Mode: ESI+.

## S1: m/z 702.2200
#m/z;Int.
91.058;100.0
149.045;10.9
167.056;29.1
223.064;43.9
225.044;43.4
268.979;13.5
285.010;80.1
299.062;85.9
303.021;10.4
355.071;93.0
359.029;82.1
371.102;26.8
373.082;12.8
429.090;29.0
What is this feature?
Reads as siloxane background ion. (p = 0.95). Eluted at 11.9 min.

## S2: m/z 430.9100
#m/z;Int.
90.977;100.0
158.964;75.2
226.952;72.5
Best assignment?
Reads as inorganic or metal-containing ion. (p = 0.80). Eluted at 12.0 min.

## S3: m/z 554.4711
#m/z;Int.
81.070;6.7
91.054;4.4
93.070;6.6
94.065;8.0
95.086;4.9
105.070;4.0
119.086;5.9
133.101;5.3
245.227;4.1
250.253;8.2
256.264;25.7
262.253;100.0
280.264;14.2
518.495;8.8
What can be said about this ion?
No confident match or formula. Eluted at 12.0 min.

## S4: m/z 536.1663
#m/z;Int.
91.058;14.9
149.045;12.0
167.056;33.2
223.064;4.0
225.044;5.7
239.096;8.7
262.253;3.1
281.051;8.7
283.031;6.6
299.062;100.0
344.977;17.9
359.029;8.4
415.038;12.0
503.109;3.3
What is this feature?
Reads as siloxane background ion. (p = 0.95). Eluted at 12.0 min.

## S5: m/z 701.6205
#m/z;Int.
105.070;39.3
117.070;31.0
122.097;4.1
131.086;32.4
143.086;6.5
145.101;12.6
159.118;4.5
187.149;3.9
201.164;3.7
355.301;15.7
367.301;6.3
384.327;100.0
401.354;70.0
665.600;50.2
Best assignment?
[M+H]+ of C44H80N2O4; a weak lead is CCCCCCC(O)CCCCCCCCCCC(=O)NCc1cccc(CNC(=O)CCCCCCCCCCC(O)CCCCCC)c1 or something close to it. Likely class: Fatty Acyls. (p = 0.53). Eluted at 12.1 min.
Chance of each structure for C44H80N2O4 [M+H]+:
- CCCCCCC(O)CCCCCCCCCCC(=O)NCc1cccc(CNC(=O)CCCCCCCCCCC(O)CCCCCC)c1, p=53%
- other, p=47%
Assigned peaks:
- m/z 105.070 C8H9+
- m/z 117.070 C9H9+
- m/z 122.097 C8H12N+
- m/z 131.086 C10H11+
- m/z 143.086 C11H11+
- m/z 145.101 C11H13+
- m/z 159.118 C12H15+
- m/z 355.301 C25H39O+
- m/z 367.301 C26H39O+
- m/z 384.327 C26H42NO+
- m/z 401.354 C26H45N2O+
- m/z 665.600 C44H77N2O2+ loss of 2 H2O

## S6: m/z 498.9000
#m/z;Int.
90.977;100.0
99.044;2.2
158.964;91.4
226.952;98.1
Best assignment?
Reads as salt cluster ion (C7H3O10F6Na6+). (p = 0.96). Eluted at 12.1 min.

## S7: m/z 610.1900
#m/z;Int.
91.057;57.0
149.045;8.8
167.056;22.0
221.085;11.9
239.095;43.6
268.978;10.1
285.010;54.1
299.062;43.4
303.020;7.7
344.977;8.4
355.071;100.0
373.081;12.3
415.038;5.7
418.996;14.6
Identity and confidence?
Reads as siloxane background ion. (p = 0.95). Eluted at 12.1 min.

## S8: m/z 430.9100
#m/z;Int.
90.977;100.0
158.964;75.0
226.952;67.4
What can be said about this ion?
Reads as inorganic or metal-containing ion. (p = 0.80). Eluted at 12.2 min.

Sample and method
Mass spectrometer: Q Exactive
Run type: blank
Data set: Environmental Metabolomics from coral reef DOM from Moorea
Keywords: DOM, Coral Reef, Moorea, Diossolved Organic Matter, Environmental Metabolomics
